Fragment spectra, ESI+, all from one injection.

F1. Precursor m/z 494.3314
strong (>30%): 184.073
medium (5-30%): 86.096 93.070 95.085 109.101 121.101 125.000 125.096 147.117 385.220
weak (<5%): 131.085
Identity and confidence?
Fragments with one fitting formula: 147.117 C11H15+, 109.101 C8H13+, 95.085 C7H11+, 93.070 C7H9+, 86.096 C5H12N+. No confident formula. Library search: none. RT 319 s.

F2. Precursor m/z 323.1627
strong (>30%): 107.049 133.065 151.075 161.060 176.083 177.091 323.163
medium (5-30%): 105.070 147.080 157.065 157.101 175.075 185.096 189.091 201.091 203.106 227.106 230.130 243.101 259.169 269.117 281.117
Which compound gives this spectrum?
Tentative formulas, best first: C21H23O3+ (score 0.53, explains 100%). If C21H23O3+: fragment formulas: 281.117 C18H17O3+, 269.117 C17H17O3+, 243.101 C15H15O3+, 227.106 C15H15O2+, 203.106 C13H15O2+, 201.091 C13H13O2+, 189.091 C12H13O2+, 185.096 C13H13O+, 177.091 C11H13O2+, 175.075 C11H11O2+, 161.060 C10H9O2+, 157.101 C12H13+, 157.065 C11H9O+, 151.075 C9H11O2+, 147.080 C10H11O+, 133.065 C9H9O+, 107.049 C7H7O+, 105.070 C8H9+. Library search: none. RT 317 s.

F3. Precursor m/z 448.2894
strong (>30%): 95.085 [C7H11+] 97.101 [C7H13+] 109.101 [C8H13+] 125.096 133.101 [C10H13+] 151.112 [C10H15O+] 215.128 [C11H19O4+] 227.127 [C12H19O4+] 273.169 [C14H25O5+] 413.253 [C22H37O7+ loss of H2O + NH3]
medium (5-30%): 81.070 [C6H9+] 83.086 [C6H11+] 93.070 [C7H9+] 107.085 [C8H11+] 135.080 159.102 [C8H15O3+] 179.106 [C11H15O2+] 189.112 [C9H17O4+] 217.143 [C11H21O4+] 229.144 [C12H21O4+] 259.153 [C13H23O5+] 385.219
Identity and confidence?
Ion formula probably C22H42NO8+. RT 318 s.

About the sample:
Study organism: Homo sapiens
Acquired on: Q Exactive
Sample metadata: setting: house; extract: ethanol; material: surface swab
Study: Homechem LCMS data
Tags: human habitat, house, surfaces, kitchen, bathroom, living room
